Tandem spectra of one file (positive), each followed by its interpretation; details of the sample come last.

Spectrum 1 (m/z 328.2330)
(87.0439,96) "C4H7O2+"
(89.0595,1000) "C4H9O2+"
(102.0552,63)
(103.0389,210) "C4H7O3+"
(107.0702,83) "C4H11O3+"
(117.0545,694) "C5H9O3+"
(122.0710,96)
(123.0795,48) "C8H11O+"
(133.0857,826) "C6H13O3+ loss of C8H21NO4"
(158.1175,83) "C8H16NO2+ loss of C6H18O5"
(177.1122,118) "C8H17O4+ loss of C6H17NO3"
(180.1563,44)
(196.0962,44)
(236.1278,44)
(239.1492,66) "C10H23O6+ loss of C4H11NO"
(250.1064,65)
(254.1398,57)
(266.1003,71)
(283.1754,131) "C12H27O7+ loss of C2H7N"
(310.0897,74)
(310.1304,162)
(310.2024,87)
Annotation: Likely formula C14H30O7 ([M+NH4]+, ion C14H34NO7+). It comes off at 3.6 min.
Ranked candidates for C14H30O7 [M+NH4]+: CCOCCOCCOCCOCCOCCOCCO (0.48); CCC(O)COCCOCCOCCOCCOCCO (0.03); not listed (0.49)

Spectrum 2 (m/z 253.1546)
(72.0442,180) "C3H6NO+ loss of C10H15NO2"
(154.0863,241) "C8H12NO2+ loss of C5H9NO"
(180.1020,198) "C10H14NO2+ loss of C3H7NO"
(208.0968,1000) "C11H14NO3+ loss of C2H7N"
(226.1073,23)
(253.1548,112) "C13H21N2O3+ (precursor)"
Annotation: Likely formula C13H20N2O3 ([M+H]+, ion C13H21N2O3+). It comes off at 3.1 min.
Ranked candidates for C13H20N2O3 [M+H]+: COc1ccc(OC(=O)N(C)C)c(CN(C)C)c1 (0.06); COc1ccc(CN(C)C)c(OC(=O)N(C)C)c1 (0.04); not listed (0.90)

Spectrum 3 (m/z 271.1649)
(72.0442,79) "C3H6NO+ loss of C10H17NO3"
(108.0442,155) "C6H6NO+ loss of C7H17NO3"
(115.0394,20)
(130.0862,133) "C6H12NO2+ loss of C7H11NO2"
(139.0388,66) "C7H7O3+ loss of C6H16N2O"
(142.0863,183) "C7H12NO2+ loss of C6H11NO2"
(154.0863,136) "C8H12NO2+ loss of C5H11NO2"
(156.0114,491)
(156.0656,42) "C7H10NO3+ loss of C6H13NO"
(180.1020,46) "C10H14NO2+ loss of C3H9NO2"
(181.0496,139)
(182.1177,95) "C10H16NO2+ loss of C3H7NO2"
(184.0757,33)
(184.0969,87) "C9H14NO3+ loss of C4H9NO"
(208.0968,1000) "C11H14NO3+ loss of C2H9NO"
(211.1116,22)
(225.0915,21)
(226.1071,167) "C11H16NO4+ loss of C2H7N"
(227.0827,37)
(253.1213,21)
(253.1545,53) "C13H21N2O3+ loss of H2O"
(271.1653,411) "C13H23N2O4+ (precursor)"
Annotation: The ion is C13H23N2O4+. A better scan would help confirm this. It comes off at 3.2 min.
Ranked candidates for C13H22N2O4 [M+H]+: 2,4-diacetyl-N,N'-diethylpentanediamide, CCNC(=O)C(CC(C(C)=O)C(=O)NCC)C(C)=O (0.05); CN(C)C(=O)CC(=O)CCCC(=O)CC(=O)N(C)C (in silico) (0.05); not listed (0.90)

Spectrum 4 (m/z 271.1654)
(72.0443,75) "C3H6NO+ loss of C10H17NO3"
(108.0443,50) "C6H6NO+ loss of C7H17NO3"
(130.0864,64) "C6H12NO2+ loss of C7H11NO2"
(139.0392,23)
(142.0863,75) "C7H12NO2+ loss of C6H11NO2"
(154.0865,95) "C8H12NO2+ loss of C5H11NO2"
(156.0116,147)
(180.1022,47) "C10H14NO2+ loss of C3H9NO2"
(181.0498,59)
(182.1177,111) "C10H16NO2+ loss of C3H7NO2"
(184.0972,31)
(208.0970,1000) "C11H14NO3+ loss of C2H9NO"
(226.1075,91) "C11H16NO4+ loss of C2H7N"
(253.1550,44) "C13H21N2O3+ loss of H2O"
(271.1662,125) "C13H23N2O4+ (precursor)"
Annotation: Tentative composition C13H23N2O4+. A better scan would help confirm this. It comes off at 3.4 min.

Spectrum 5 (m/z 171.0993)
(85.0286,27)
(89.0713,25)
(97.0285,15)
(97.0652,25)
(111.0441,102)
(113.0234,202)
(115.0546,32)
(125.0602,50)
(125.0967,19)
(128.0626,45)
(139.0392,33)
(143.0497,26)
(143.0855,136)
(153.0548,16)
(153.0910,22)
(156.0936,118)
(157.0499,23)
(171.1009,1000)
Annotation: Low-mass fragments fit 111.0441 C6H7O2+, 97.0652 C6H9O+, 97.0285 C5H5O2+. It comes off at 3.5 min.

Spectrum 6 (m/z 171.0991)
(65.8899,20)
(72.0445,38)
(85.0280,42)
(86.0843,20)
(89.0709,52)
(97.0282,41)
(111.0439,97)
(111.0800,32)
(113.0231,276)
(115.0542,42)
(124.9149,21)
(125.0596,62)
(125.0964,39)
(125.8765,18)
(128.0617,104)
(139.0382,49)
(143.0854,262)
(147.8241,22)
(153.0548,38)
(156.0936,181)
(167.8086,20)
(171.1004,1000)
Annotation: Low-mass fragments fit 125.0596 C7H9O2+, 111.0439 C6H7O2+, 97.0282 C5H5O2+. It comes off at 3.3 min.

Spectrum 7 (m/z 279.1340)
(108.0442,59) "C6H6NO+ loss of C8H13NO3"
(124.0869,220)
(147.0918,1000) "C9H11N2+ loss of C5H8O4"
(156.0114,199)
(204.0438,370)
(213.1137,37)
(261.1247,43)
(279.1347,115) "C14H19N2O4+ (precursor)"
Annotation: Likely alpha-ribazole, Cc1cc2ncn(C3OC(CO)C(O)C3O)c2cc1C (C14H18N2O4, [M+H]+). Likely class: Nucleoside and nucleotide analogues. It comes off at 3.4 min.
Ranked candidates for C14H18N2O4 [M+H]+: alpha-ribazole, Cc1cc2ncn(C3OC(CO)C(O)C3O)c2cc1C (0.75); not listed (0.25)

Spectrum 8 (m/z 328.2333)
(67.9867,70)
(87.0441,111) "C4H7O2+"
(89.0595,1000) "C4H9O2+"
(90.0632,93)
(103.0390,198) "C4H7O3+"
(117.0546,896) "C5H9O3+"
(122.0712,77)
(123.0795,111) "C8H11O+"
(133.0861,802) "C6H13O3+ loss of C8H21NO4"
(140.1059,62)
(150.1268,60) "C10H16N+ loss of C4H18O7"
(158.1172,110) "C8H16NO2+ loss of C6H18O5"
(177.1123,138) "C8H17O4+ loss of C6H17NO3"
(222.1132,86)
(250.1076,94)
(251.7824,62)
(264.0883,88)
(265.1087,83)
(283.1771,154)
(292.1219,93)
(310.1305,178)
(310.1644,62)
Annotation: Likely formula C14H30O7 ([M+NH4]+, ion C14H34NO7+). A better scan would help confirm this. It comes off at 3.5 min.
Ranked candidates for C14H30O7 [M+NH4]+: CCOCCOCCOCCOCCOCCOCCO (0.31); CCC(O)COCCOCCOCCOCCOCCO (0.03); not listed (0.66)

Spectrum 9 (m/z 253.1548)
(72.0443,142) "C3H6NO+ loss of C10H15NO2"
(154.0865,150) "C8H12NO2+ loss of C5H9NO"
(180.1022,122) "C10H14NO2+ loss of C3H7NO"
(208.0971,1000) "C11H14NO3+ loss of C2H7N"
(253.1551,47) "C13H21N2O3+ (precursor)"
Annotation: Likely formula C13H20N2O3 ([M+H]+, ion C13H21N2O3+). It comes off at 3.7 min.
Ranked candidates for C13H20N2O3 [M+H]+: COc1ccc(OC(=O)N(C)C)c(CN(C)C)c1 (0.06); COc1ccc(CN(C)C)c(OC(=O)N(C)C)c1 (0.04); not listed (0.90)

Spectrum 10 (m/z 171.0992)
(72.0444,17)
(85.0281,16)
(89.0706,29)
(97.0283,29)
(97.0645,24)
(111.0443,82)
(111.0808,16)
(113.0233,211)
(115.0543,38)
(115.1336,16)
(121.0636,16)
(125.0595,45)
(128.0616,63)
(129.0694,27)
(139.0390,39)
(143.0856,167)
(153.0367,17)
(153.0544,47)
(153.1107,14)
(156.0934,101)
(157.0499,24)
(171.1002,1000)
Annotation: Low-mass fragments fit 125.0595 C7H9O2+, 111.0443 C6H7O2+, 97.0645 C6H9O+, 97.0283 C5H5O2+. It comes off at 3.5 min.

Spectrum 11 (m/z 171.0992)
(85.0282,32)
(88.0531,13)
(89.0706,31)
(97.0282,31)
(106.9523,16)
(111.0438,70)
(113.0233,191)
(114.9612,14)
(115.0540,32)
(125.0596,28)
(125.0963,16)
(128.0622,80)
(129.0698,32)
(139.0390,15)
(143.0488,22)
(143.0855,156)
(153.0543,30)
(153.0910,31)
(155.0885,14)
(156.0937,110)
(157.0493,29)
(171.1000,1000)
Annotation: Low-mass fragments fit 125.0596 C7H9O2+, 111.0438 C6H7O2+, 97.0282 C5H5O2+. It comes off at 3.7 min.

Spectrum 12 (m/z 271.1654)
(72.0443,73) "C3H6NO+ loss of C10H17NO3"
(108.0443,45) "C6H6NO+ loss of C7H17NO3"
(130.0863,49) "C6H12NO2+ loss of C7H11NO2"
(139.0392,24)
(142.0864,67) "C7H12NO2+ loss of C6H11NO2"
(154.0863,94) "C8H12NO2+ loss of C5H11NO2"
(156.0115,128)
(180.1019,48) "C10H14NO2+ loss of C3H9NO2"
(181.0497,57)
(182.1178,105) "C10H16NO2+ loss of C3H7NO2"
(184.0972,38)
(208.0970,1000) "C11H14NO3+ loss of C2H9NO"
(226.1076,92) "C11H16NO4+ loss of C2H7N"
(253.1552,46) "C13H21N2O3+ loss of H2O"
(271.1654,89) "C13H23N2O4+ (precursor)"
Annotation: Tentative composition C13H23N2O4+. A better scan would help confirm this. It comes off at 3.4 min.

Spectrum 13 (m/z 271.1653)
(72.0442,61) "C3H6NO+ loss of C10H17NO3"
(108.0442,330) "C6H6NO+ loss of C7H17NO3"
(115.0388,82) "C5H7O3+ loss of C8H16N2O"
(116.0274,28)
(130.0862,433) "C6H12NO2+ loss of C7H11NO2"
(139.0391,215) "C7H7O3+ loss of C6H16N2O"
(142.0863,529) "C7H12NO2+ loss of C6H11NO2"
(154.0861,96) "C8H12NO2+ loss of C5H11NO2"
(156.0114,1000)
(156.0656,112) "C7H10NO3+ loss of C6H13NO"
(180.1020,34)
(181.0495,427)
(184.0968,272) "C9H14NO3+ loss of C4H9NO"
(197.0951,28)
(208.0967,297) "C11H14NO3+ loss of C2H9NO"
(211.1104,36)
(225.0898,59)
(225.1273,43)
(226.1074,404) "C11H16NO4+ loss of C2H7N"
(243.1132,31)
(253.1553,45) "C13H21N2O3+ loss of H2O"
(271.1685,131)
Annotation: Tentative composition C13H23N2O4+. A better scan would help confirm this. It comes off at 3.6 min.

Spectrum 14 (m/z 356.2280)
(87.0442,127) "C4H7O2+"
(89.0596,263) "C4H9O2+"
(103.0385,217) "C4H7O3+"
(110.0713,136)
(111.0074,63) "C5H3O3+"
(117.0545,1000) "C5H9O3+"
(133.0862,180) "C6H13O3+"
(150.0920,65) "C9H12NO+"
(161.0810,65) "C7H13O4+ loss of C8H21NO4"
(194.1031,111) "C7H16NO5+ loss of C8H18O3"
(207.1007,93)
(266.1368,65)
(278.1022,141)
(292.1219,157)
(296.1129,90)
(310.1261,83)
(320.1165,143)
(320.1498,72)
(338.0884,147)
(338.1270,189)
(338.1615,187)
(338.2060,98)
Annotation: Likely formula C15H30O8 ([M+NH4]+, ion C15H34NO8+). A better scan would help confirm this. It comes off at 3.6 min.
Ranked candidates for C15H30O8 [M+NH4]+: CCOCCOCCOCCOCCOCCOCC(=O)OC (0.36); CCOC(=O)CCOCCOCCOCCOCCOCCO (0.03); not listed (0.61)

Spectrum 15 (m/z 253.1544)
(72.0442,172) "C3H6NO+ loss of C10H15NO2"
(154.0862,226) "C8H12NO2+ loss of C5H9NO"
(180.1018,205) "C10H14NO2+ loss of C3H7NO"
(208.0967,1000) "C11H14NO3+ loss of C2H7N"
(253.1544,125) "C13H21N2O3+ (precursor)"
Annotation: Likely formula C13H20N2O3 ([M+H]+, ion C13H21N2O3+). It comes off at 3.3 min.
Ranked candidates for C13H20N2O3 [M+H]+: COc1ccc(OC(=O)N(C)C)c(CN(C)C)c1 (0.06); COc1ccc(CN(C)C)c(OC(=O)N(C)C)c1 (0.04); not listed (0.90)

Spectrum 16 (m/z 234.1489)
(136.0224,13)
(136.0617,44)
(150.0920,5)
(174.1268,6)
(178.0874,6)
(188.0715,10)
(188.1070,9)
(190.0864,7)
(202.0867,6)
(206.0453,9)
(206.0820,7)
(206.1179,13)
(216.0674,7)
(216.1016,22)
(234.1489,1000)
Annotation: The ion is C14H20NO2+. A better scan would help confirm this. It comes off at 3.0 min.

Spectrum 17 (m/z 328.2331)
(87.0440,44) "C4H7O2+"
(89.0595,1000) "C4H9O2+"
(103.0387,134) "C4H7O3+"
(103.0753,29)
(107.0700,109) "C4H11O3+"
(117.0546,548) "C5H9O3+"
(133.0859,838) "C6H13O3+ loss of C8H21NO4"
(151.0969,32)
(176.1278,39)
(177.1120,114) "C8H17O4+ loss of C6H17NO3"
(182.0493,39)
(195.1232,31)
(212.7906,22)
(220.0990,29)
(222.1131,40)
(250.1087,39)
(251.0482,32)
(264.1236,49)
(283.1743,118) "C12H27O7+ loss of C2H7N"
(292.1197,60)
(310.1303,53)
(310.2056,25)
Annotation: Likely formula C14H30O7 ([M+NH4]+, ion C14H34NO7+). It comes off at 3.7 min.
Ranked candidates for C14H30O7 [M+NH4]+: CCOCCOCCOCCOCCOCCOCCO (0.48); CCC(O)COCCOCCOCCOCCOCCO (0.03); not listed (0.49)

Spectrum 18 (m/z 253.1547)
(72.0443,146) "C3H6NO+ loss of C10H15NO2"
(154.0864,154) "C8H12NO2+ loss of C5H9NO"
(180.1020,131) "C10H14NO2+ loss of C3H7NO"
(208.0970,1000) "C11H14NO3+ loss of C2H7N"
(253.1549,57) "C13H21N2O3+ (precursor)"
Annotation: Likely formula C13H20N2O3 ([M+H]+, ion C13H21N2O3+). It comes off at 3.7 min.
Ranked candidates for C13H20N2O3 [M+H]+: COc1ccc(OC(=O)N(C)C)c(CN(C)C)c1 (0.06); COc1ccc(CN(C)C)c(OC(=O)N(C)C)c1 (0.04); not listed (0.90)

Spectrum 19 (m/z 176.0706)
(130.0289,236)
(133.0286,49) "C8H5O2+ loss of C2H5N"
(133.0648,10)
(148.0395,499) "C8H6NO2+ loss of C2H4"
(176.0716,1000) "C10H10NO2+ (precursor)"
Annotation: [M+H]+ of C10H9NO2; best candidate, uncertain: 2-ethylisoindole-1,3-dione, CCN1C(=O)c2ccccc2C1=O. It comes off at 3.7 min.
Ranked candidates for C10H9NO2 [M+H]+: 2-ethylisoindole-1,3-dione, CCN1C(=O)c2ccccc2C1=O (0.57); not listed (0.43)

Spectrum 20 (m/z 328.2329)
(59.0489,39)
(87.0442,45) "C4H7O2+"
(89.0595,1000) "C4H9O2+"
(103.0390,131) "C4H7O3+"
(107.0702,91) "C4H11O3+"
(117.0545,556) "C5H9O3+"
(133.0859,777) "C6H13O3+ loss of C8H21NO4"
(151.0970,37)
(158.1178,53) "C8H16NO2+ loss of C6H18O5"
(177.1124,168) "C8H17O4+ loss of C6H17NO3"
(195.1221,32)
(238.1088,40)
(239.1485,46) "C10H23O6+ loss of C4H11NO"
(246.1133,25)
(250.1075,26)
(264.0871,42)
(265.1078,33)
(268.1195,38)
(283.1751,150) "C12H27O7+ loss of C2H7N"
(292.1219,57)
(310.1276,42)
(310.2032,42)
Annotation: Likely formula C14H30O7 ([M+NH4]+, ion C14H34NO7+). It comes off at 3.7 min.
Ranked candidates for C14H30O7 [M+NH4]+: CCOCCOCCOCCOCCOCCOCCO (0.48); CCC(O)COCCOCCOCCOCCOCCO (0.03); not listed (0.49)

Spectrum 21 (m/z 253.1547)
(72.0442,168) "C3H6NO+ loss of C10H15NO2"
(154.0863,271) "C8H12NO2+ loss of C5H9NO"
(180.1020,203) "C10H14NO2+ loss of C3H7NO"
(208.0968,1000) "C11H14NO3+ loss of C2H7N"
(253.1549,98) "C13H21N2O3+ (precursor)"
Annotation: Likely formula C13H20N2O3 ([M+H]+, ion C13H21N2O3+). It comes off at 3.4 min.
Ranked candidates for C13H20N2O3 [M+H]+: COc1ccc(OC(=O)N(C)C)c(CN(C)C)c1 (0.06); COc1ccc(CN(C)C)c(OC(=O)N(C)C)c1 (0.04); not listed (0.90)

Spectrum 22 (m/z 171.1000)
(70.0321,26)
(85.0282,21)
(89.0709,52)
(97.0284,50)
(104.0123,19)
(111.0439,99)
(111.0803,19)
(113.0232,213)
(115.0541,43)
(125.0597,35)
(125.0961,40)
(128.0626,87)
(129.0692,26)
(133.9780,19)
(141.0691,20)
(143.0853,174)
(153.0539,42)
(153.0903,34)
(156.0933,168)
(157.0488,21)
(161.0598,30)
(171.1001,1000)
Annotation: Precursor loses H2O to 153.0903. Low-mass fragments fit 125.0961 C8H13O+, 125.0597 C7H9O2+, 113.0232 C5H5O3+, 111.0803 C7H11O+, 111.0439 C6H7O2+, 97.0284 C5H5O2+, 85.0282 C4H5O2+. It comes off at 3.3 min.

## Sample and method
Source given for the study: environmental samples
MS platform: Q Exactive
Preparation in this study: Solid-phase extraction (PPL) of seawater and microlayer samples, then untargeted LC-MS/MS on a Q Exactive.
Setting: seaspray mesocosm
Extract: solid-phase extraction (PPL)
Material: total organic matter
Title: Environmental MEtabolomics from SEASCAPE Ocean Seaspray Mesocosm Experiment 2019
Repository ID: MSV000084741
